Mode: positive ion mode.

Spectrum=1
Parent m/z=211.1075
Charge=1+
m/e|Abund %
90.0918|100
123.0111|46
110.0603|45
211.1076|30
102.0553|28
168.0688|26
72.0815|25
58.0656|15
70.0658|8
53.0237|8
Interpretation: Tentative composition C10H15N2O3+. The call may need more than this one scan. Confidence 0.84. It comes off at 7.4 min. CE 30.
Peak assignments: 58.0656: C3H8N+ loss of C7H7NO3; 70.0658: C4H8N+ loss of C6H7NO3; 72.0815: C4H10N+ loss of C6H5NO3; 90.0918: C4H12NO+ loss of C6H3NO2; 102.0553: C4H8NO2+ loss of C6H7NO; 110.0603: C6H8NO+ loss of C4H7NO2; 211.1076: precursor

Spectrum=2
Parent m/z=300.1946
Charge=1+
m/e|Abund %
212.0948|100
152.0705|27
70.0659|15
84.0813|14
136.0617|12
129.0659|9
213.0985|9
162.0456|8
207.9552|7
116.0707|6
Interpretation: Low-mass fragments fit 152.0705 C8H10NO2+, 136.0617 C5H6N5+, 116.0707 C5H10NO2+, 84.0813 C5H10N+, 70.0659 C4H8N+. No formula scored well. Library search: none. It comes off at 7.2 min. CE 30.

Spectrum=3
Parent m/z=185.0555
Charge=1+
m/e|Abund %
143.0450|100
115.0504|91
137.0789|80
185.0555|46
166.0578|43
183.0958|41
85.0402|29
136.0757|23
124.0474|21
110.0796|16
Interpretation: Composition C7H9N2O4+; not identified further. It comes off at 7.3 min. CE 30.

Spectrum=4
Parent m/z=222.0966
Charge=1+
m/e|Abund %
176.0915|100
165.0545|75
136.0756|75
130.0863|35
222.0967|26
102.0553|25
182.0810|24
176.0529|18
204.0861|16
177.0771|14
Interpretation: Ion C8H16NO6+, likely [M+H]+ of C8H15NO6; structure open. It comes off at 7.3 min. CE 30.

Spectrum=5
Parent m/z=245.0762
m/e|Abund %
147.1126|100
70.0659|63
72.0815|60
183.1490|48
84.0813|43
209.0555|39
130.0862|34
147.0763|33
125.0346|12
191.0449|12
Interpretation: Composition C9H13N2O6+; not identified further. Confidence 1.00. It comes off at 7.0 min. CE 30.
Peak assignments: 70.0659: C4H8N+ loss of C5H5NO6; 72.0815: C4H10N+ loss of C5H3NO6; 84.0813: C5H10N+ loss of C4H3NO6; 125.0346: C5H5N2O2+ loss of C4H8O4; 130.0862: C6H12NO2+ loss of C3HNO4; 147.0763: C5H11N2O3+ loss of C4H2O3; 191.0449: C9H7N2O3+ loss of 3 H2O; 209.0555: C9H9N2O4+ loss of 2 H2O

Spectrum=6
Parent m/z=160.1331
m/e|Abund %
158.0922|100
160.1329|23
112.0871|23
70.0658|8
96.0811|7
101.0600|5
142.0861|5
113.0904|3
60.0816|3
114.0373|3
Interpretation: Composition C8H18NO2+; not identified further. Much of the strong signal is not assigned to this ion. The spectrum may be mixed. It comes off at 7.4 min. CE 30.

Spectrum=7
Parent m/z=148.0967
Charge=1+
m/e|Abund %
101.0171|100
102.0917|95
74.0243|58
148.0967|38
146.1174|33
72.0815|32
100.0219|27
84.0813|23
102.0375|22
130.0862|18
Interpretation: Composition C6H14NO3+; not identified further. Confidence 1.00. It comes off at 7.2 min. CE 30.
Peak assignments: 72.0815: C4H10N+ loss of C2H4O3; 74.0243: C2H4NO2+ loss of C4H10O; 84.0813: C5H10N+ loss of CH2O2 + H2O; 102.0917: C5H12NO+ loss of CH2O2; 130.0862: C6H12NO2+ loss of H2O; 148.0967: precursor

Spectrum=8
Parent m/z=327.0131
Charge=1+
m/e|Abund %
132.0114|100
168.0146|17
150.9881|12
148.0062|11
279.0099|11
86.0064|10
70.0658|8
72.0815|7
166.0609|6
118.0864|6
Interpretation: Precursor loses CH4S to 279.0099. Low-mass fragments fit 118.0864 C5H12NO2+, 72.0815 C4H10N+, 70.0658 C4H8N+. No formula scored well. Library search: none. It comes off at 6.9 min. CE 30.

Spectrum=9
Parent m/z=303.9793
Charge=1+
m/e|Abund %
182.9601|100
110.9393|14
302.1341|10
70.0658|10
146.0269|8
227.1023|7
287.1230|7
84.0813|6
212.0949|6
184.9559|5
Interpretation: Low-mass fragments fit 84.0813 C5H10N+, 70.0658 C4H8N+. Tentative formulas, best first: C6H12NO7P2S+ 0.36. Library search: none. It comes off at 7.1 min. CE 30.

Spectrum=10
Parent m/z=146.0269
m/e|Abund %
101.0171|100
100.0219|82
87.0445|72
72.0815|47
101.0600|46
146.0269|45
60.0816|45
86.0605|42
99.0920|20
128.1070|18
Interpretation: Ion C5H8NO2S+, likely [M+H]+ of C5H7NO2S; structure open. The spectrum may be mixed. It comes off at 7.0 min. CE 30.

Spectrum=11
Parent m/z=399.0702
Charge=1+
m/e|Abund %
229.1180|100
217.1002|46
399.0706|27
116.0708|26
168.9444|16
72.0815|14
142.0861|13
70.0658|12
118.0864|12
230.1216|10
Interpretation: Tentative formulas, best first: C12H19N2O11S+ 0.80. If right, neutral C12H18N2O11S, [M+H]+. Assuming C12H19N2O11S+: fragments: 229.1180 C10H17N2O4+, 168.9444 C2HO7S+, 142.0861 C7H12NO2+, 118.0864 C5H12NO2+, 116.0708 C5H10NO2+, 72.0815 C4H10N+, 70.0658 C4H8N+. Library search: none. It comes off at 7.2 min. CE 30.

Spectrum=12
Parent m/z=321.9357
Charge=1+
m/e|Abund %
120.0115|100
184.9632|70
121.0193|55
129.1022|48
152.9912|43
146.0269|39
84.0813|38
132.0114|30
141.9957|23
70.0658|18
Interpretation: Low-mass fragments fit 84.0813 C5H10N+, 70.0658 C4H8N+. Commonly read as 84.0813 (lysine or pipecolate immonium), 70.0658 (proline immonium), though other structures fit. No formula scored well. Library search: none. It comes off at 7.5 min. CE 30.

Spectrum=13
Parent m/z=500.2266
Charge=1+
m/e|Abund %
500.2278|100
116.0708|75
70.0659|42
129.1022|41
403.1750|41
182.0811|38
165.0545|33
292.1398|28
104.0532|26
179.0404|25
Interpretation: Low-mass fragments fit 129.1022 C6H13N2O+, 116.0708 C5H10NO2+, 70.0659 C4H8N+. Commonly read as 70.0659 (proline immonium), though other structures fit. Tentative formulas, best first: C19H38N3O10S+ 0.25. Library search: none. It comes off at 7.5 min. CE 30.

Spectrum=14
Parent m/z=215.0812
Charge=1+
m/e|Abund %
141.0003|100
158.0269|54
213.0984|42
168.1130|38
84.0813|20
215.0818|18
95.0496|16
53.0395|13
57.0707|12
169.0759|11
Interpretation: Tentative composition C12H11N2O2+. The call may need more than this one scan. Much of the strong signal is not assigned to this ion. It comes off at 7.5 min. CE 30.

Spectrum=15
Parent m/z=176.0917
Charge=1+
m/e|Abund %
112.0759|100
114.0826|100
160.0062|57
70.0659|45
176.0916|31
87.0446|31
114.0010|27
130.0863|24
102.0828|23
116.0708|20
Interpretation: Ion C7H14NO4+, likely [M+H]+ of C7H13NO4; structure open. It comes off at 7.4 min. CE 30.

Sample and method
Source: Mus musculus gut microbiota
MS platform: Thermo Q Exactive Orbitrap
Sample metadata: time: 24 h; material: culture medium of fecal microbiota; dose: 4 g/L; method: HILIC positive mode; treatment: 13C-cellulose; chromatography: HILIC; SeQuant ZIC-HILIC (150 x 2.1mm, 5um)
Title: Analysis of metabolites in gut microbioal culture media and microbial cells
